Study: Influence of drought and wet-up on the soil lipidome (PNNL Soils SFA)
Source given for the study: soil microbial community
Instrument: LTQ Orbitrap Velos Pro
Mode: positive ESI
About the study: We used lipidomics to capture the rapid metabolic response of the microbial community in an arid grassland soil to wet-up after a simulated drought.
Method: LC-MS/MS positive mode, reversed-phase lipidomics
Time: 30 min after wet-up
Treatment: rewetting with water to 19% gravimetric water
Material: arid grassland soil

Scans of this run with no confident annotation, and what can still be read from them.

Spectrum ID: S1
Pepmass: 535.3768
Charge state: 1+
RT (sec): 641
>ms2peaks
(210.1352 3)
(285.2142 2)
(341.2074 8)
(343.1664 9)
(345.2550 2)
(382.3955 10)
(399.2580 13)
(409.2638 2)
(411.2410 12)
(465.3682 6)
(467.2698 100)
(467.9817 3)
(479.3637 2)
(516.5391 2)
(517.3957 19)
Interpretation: Best ion formula, uncertain: C35H51O4+. This scan alone may not settle the call. Some main peaks are unassigned, so the spectrum may be mixed.

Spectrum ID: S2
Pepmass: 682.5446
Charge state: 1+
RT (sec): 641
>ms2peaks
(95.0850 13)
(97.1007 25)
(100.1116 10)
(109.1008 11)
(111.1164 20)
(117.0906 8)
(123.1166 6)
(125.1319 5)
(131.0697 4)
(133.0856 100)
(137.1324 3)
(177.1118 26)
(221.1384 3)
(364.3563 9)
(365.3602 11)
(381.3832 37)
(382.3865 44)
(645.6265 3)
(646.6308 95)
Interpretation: Likely inorganic or metal-containing ion. This scan alone may not settle the call.

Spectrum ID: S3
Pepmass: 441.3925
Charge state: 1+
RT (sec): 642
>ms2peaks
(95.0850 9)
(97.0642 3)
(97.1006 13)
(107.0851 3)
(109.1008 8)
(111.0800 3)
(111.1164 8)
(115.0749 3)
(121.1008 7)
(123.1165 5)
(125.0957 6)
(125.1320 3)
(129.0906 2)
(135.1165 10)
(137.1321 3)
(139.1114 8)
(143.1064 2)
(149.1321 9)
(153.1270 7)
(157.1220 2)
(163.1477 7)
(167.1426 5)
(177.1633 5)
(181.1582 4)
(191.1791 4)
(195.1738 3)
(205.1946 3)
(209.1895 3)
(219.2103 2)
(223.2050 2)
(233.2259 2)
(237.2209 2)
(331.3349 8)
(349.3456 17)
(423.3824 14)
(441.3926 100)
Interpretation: Tentatively the lipid MG 24:1 (C27H52O4, [M+H]+).
Peak assignments: 95.0850 C7H11+; 97.0642 C6H9O+; 97.1006 C7H13+; 107.0851 C8H11+; 109.1008 C8H13+; 111.0800 C7H11O+; 111.1164 C8H15+; 115.0749 C6H11O2+; 121.1008 C9H13+; 123.1165 C9H15+; 125.0957 C8H13O+; 125.1320 C9H17+; 129.0906 C7H13O2+; 135.1165 C10H15+; 137.1321 C10H17+; 139.1114 C9H15O+; 143.1064 C8H15O2+; 149.1321 C11H17+; 153.1270 C10H17O+; 157.1220 C9H17O2+; 163.1477 C12H19+; 167.1426 C11H19O+; 177.1633 C13H21+; 181.1582 C12H21O+; 191.1791 C14H23+; 195.1738 C13H23O+; 205.1946 C15H25+; 209.1895 C14H25O+; 219.2103 C16H27+; 223.2050 C15H27O+; 233.2259 C17H29+; 237.2209 C16H29O+; 331.3349 C24H43+; 349.3456 C24H45O+ (loss of C3H8O3); 423.3824 C27H51O3+ (loss of H2O); 441.3926 C27H53O4+ precursor

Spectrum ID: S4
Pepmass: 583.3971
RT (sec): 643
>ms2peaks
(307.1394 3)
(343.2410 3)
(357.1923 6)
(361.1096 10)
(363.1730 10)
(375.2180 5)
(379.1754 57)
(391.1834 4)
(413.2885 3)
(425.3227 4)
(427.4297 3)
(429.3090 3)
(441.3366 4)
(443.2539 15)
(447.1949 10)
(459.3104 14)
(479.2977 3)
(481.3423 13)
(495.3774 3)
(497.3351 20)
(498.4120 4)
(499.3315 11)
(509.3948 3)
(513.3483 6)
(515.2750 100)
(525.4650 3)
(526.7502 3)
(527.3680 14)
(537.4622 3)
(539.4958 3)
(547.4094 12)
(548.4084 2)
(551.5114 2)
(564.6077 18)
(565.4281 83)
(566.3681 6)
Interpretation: Composition C36H55O6+; not identified further. This scan alone may not settle the call. Some main peaks are unassigned, so the spectrum may be mixed.

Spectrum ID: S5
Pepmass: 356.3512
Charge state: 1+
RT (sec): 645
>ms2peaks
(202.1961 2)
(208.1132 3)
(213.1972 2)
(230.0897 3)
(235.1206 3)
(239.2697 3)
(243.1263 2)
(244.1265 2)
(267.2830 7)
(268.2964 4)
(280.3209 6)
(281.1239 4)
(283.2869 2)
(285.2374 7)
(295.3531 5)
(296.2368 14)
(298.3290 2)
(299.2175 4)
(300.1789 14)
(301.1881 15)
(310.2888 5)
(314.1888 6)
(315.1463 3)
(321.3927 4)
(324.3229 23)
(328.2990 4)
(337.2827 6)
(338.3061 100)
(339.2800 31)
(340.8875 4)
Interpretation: Best ion formula, uncertain: C22H46NO2+.

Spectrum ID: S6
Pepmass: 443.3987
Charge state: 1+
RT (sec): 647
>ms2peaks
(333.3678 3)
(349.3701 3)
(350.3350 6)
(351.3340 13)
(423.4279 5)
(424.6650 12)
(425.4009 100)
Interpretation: Best ion formula, uncertain: C27H53O4+. The selected precursor is its M+2 isotope peak.

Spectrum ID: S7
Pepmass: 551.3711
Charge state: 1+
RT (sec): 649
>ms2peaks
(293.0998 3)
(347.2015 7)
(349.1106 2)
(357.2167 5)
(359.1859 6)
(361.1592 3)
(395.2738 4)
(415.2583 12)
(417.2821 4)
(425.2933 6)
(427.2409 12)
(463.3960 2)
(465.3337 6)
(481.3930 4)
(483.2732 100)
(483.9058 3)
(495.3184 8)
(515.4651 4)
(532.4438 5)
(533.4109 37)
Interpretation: Best ion formula, uncertain: C35H51O5+. This scan alone may not settle the call. Some main peaks are unassigned, so the spectrum may be mixed.

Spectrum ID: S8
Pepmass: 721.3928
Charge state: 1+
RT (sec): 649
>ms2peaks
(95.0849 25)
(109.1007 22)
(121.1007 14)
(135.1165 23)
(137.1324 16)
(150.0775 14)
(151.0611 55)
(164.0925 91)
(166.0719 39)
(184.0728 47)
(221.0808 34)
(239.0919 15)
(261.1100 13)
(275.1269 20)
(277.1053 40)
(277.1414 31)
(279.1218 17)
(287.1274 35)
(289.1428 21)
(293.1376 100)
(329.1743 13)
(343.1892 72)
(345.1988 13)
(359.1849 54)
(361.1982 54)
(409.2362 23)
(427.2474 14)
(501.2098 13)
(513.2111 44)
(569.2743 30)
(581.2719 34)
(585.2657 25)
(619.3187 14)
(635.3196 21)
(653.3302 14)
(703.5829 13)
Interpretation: Possibly a dimer of the ion at 361.1982. Losses from the precursor: C5H8 to 653.3302. Small ions: 166.0719 C6H8N5O+, 164.0925 C7H10N5+, 151.0611 C6H7N4O+, 137.1324 C10H17+, 135.1165 C10H15+, 121.1007 C9H13+, 109.1007 C8H13+, 95.0849 C7H11+.

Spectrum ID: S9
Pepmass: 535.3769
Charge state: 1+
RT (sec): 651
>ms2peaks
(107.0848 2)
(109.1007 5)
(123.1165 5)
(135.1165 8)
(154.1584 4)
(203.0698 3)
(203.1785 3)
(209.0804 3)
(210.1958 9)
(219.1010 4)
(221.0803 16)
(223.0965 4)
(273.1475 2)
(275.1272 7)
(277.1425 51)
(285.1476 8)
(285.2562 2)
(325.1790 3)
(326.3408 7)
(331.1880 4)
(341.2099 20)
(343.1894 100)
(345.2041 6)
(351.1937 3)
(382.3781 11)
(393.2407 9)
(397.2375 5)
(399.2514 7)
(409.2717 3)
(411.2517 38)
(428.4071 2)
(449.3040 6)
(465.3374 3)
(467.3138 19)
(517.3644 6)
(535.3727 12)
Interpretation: Best ion formula, uncertain: C35H51O4+. Class: Prenol lipids.
Peak assignments: 109.1007 C8H13+; 123.1165 C9H15+; 135.1165 C10H15+; 219.1010 C13H15O3+; 221.0803 C12H13O4+; 275.1272 C16H19O4+; 277.1425 C16H21O4+; 285.1476 C18H21O3+; 341.2099 C22H29O3+; 343.1894 C21H27O4+; 345.2041 C21H29O4+; 393.2407 C26H33O3+; 399.2514 C25H35O4+; 411.2517 C26H35O4+; 449.3040 C30H41O3+ (loss of C5H10O); 467.3138 C30H43O4+ (loss of C5H8); 517.3644 C35H49O3+ (loss of H2O); 535.3727 C35H51O4+ precursor

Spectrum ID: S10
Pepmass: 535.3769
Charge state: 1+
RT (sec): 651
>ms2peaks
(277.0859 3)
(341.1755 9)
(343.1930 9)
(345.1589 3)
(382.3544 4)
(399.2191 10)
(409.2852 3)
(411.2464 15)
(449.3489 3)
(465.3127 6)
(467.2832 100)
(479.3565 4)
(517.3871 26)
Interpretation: Best ion formula, uncertain: C35H51O4+. This scan alone may not settle the call. Some main peaks are unassigned, so the spectrum may be mixed.

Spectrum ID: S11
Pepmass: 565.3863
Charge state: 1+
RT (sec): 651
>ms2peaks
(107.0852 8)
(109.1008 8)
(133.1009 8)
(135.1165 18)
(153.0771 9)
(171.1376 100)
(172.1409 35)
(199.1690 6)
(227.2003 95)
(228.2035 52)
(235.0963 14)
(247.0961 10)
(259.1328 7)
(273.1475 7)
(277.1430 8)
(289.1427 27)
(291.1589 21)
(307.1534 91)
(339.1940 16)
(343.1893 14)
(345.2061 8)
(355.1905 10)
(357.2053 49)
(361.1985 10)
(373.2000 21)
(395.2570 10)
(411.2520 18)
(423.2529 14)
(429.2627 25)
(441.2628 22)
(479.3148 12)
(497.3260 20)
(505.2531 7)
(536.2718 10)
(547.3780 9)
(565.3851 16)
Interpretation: Best ion formula, uncertain: C36H53O5+.
Peak assignments: 107.0852 C8H11+; 109.1008 C8H13+; 133.1009 C10H13+; 135.1165 C10H15+; 171.1376 C10H19O2+; 199.1690 C12H23O2+; 227.2003 C14H27O2+; 235.0963 C13H15O4+; 247.0961 C14H15O4+; 259.1328 C16H19O3+; 273.1475 C17H21O3+; 277.1430 C16H21O4+; 289.1427 C17H21O4+; 291.1589 C17H23O4+; 307.1534 C17H23O5+; 339.1940 C22H27O3+; 343.1893 C21H27O4+; 345.2061 C21H29O4+; 355.1905 C22H27O4+; 357.2053 C22H29O4+; 361.1985 C21H29O5+; 373.2000 C22H29O5+; 395.2570 C26H35O3+; 411.2520 C26H35O4+; 423.2529 C27H35O4+; 429.2627 C26H37O5+; 441.2628 C27H37O5+; 479.3148 C31H43O4+ (loss of C5H10O); 497.3260 C31H45O5+ (loss of C5H8); 547.3780 C36H51O4+ (loss of H2O); 565.3851 C36H53O5+ precursor

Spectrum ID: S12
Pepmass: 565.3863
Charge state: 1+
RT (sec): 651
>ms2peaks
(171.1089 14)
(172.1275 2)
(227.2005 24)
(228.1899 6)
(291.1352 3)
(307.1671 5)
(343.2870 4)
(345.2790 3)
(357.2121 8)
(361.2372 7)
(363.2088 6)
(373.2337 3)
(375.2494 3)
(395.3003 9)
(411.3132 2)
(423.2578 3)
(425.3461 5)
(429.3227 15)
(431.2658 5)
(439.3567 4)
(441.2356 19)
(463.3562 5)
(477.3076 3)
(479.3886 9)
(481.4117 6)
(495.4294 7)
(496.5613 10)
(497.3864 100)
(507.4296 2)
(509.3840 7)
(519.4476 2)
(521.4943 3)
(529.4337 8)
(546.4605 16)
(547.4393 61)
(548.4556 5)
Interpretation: Best ion formula, uncertain: C36H53O5+. This scan alone may not settle the call. Some main peaks are unassigned, so the spectrum may be mixed.

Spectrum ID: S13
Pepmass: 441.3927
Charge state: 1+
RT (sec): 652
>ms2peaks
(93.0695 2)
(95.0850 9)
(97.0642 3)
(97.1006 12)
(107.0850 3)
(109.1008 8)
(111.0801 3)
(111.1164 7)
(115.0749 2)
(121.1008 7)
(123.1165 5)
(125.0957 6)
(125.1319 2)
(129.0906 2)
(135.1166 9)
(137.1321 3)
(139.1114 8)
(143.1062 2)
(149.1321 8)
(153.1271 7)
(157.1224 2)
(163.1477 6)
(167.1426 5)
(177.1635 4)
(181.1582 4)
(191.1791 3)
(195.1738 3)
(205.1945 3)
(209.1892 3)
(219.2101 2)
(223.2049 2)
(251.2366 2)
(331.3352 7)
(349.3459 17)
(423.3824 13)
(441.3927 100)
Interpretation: Tentatively the lipid MG 24:1 (C27H52O4, [M+H]+).
Peak assignments: 93.0695 C7H9+; 95.0850 C7H11+; 97.0642 C6H9O+; 97.1006 C7H13+; 107.0850 C8H11+; 109.1008 C8H13+; 111.0801 C7H11O+; 111.1164 C8H15+; 115.0749 C6H11O2+; 121.1008 C9H13+; 123.1165 C9H15+; 125.0957 C8H13O+; 125.1319 C9H17+; 129.0906 C7H13O2+; 135.1166 C10H15+; 137.1321 C10H17+; 139.1114 C9H15O+; 143.1062 C8H15O2+; 149.1321 C11H17+; 153.1271 C10H17O+; 157.1224 C9H17O2+; 163.1477 C12H19+; 167.1426 C11H19O+; 177.1635 C13H21+; 181.1582 C12H21O+; 191.1791 C14H23+; 195.1738 C13H23O+; 205.1945 C15H25+; 209.1892 C14H25O+; 219.2101 C16H27+; 223.2049 C15H27O+; 251.2366 C17H31O+; 331.3352 C24H43+; 349.3459 C24H45O+ (loss of C3H8O3); 423.3824 C27H51O3+ (loss of H2O); 441.3927 C27H53O4+ precursor

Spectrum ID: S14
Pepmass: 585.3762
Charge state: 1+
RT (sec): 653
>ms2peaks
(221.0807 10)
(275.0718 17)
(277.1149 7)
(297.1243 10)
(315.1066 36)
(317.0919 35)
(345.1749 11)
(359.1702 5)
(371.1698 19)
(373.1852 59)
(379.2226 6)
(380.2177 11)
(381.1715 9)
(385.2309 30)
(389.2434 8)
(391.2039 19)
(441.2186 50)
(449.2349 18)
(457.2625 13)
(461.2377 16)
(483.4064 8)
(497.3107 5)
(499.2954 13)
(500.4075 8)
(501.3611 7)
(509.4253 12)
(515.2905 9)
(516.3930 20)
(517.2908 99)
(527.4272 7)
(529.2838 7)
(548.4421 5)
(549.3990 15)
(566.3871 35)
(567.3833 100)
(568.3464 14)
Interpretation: Best ion formula, uncertain: C35H53O7+. This scan alone may not settle the call. Some main peaks are unassigned, so the spectrum may be mixed.

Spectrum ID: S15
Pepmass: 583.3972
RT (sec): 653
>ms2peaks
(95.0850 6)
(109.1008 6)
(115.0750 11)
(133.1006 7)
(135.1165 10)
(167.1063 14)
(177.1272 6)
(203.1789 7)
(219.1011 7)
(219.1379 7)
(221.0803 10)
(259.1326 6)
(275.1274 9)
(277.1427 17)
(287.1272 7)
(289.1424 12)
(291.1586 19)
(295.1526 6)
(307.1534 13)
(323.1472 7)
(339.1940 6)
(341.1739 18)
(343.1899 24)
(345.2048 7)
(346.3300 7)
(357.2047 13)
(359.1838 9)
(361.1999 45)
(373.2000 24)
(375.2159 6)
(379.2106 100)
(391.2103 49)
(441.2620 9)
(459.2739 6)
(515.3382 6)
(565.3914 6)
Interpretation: C36H55O6+; most likely C36H54O6 as [M+H]+. No structure assigned.
Peak assignments: 95.0850 C7H11+; 109.1008 C8H13+; 115.0750 C6H11O2+; 133.1006 C10H13+; 135.1165 C10H15+; 167.1063 C10H15O2+; 177.1272 C12H17O+; 203.1789 C15H23+; 219.1011 C13H15O3+; 219.1379 C14H19O2+; 221.0803 C12H13O4+; 259.1326 C16H19O3+; 275.1274 C16H19O4+; 277.1427 C16H21O4+; 287.1272 C17H19O4+; 289.1424 C17H21O4+; 291.1586 C17H23O4+; 295.1526 C16H23O5+; 307.1534 C17H23O5+; 323.1472 C17H23O6+; 339.1940 C22H27O3+; 341.1739 C21H25O4+; 343.1899 C21H27O4+; 345.2048 C21H29O4+; 357.2047 C22H29O4+; 359.1838 C21H27O5+; 361.1999 C21H29O5+; 373.2000 C22H29O5+; 375.2159 C22H31O5+; 379.2106 C21H31O6+; 391.2103 C22H31O6+; 441.2620 C27H37O5+; 459.2739 C27H39O6+

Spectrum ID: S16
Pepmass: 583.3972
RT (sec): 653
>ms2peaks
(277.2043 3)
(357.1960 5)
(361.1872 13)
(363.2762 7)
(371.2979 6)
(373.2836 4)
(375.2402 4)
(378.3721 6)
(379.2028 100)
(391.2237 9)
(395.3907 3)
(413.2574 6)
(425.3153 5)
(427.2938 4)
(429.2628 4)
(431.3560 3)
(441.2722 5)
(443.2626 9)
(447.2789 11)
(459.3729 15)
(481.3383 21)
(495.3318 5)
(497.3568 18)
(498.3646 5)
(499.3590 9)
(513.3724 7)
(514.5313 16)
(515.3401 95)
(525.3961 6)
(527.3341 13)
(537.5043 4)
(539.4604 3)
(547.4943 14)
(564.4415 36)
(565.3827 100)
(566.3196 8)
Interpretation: Composition C36H55O6+; not identified further. This scan alone may not settle the call.
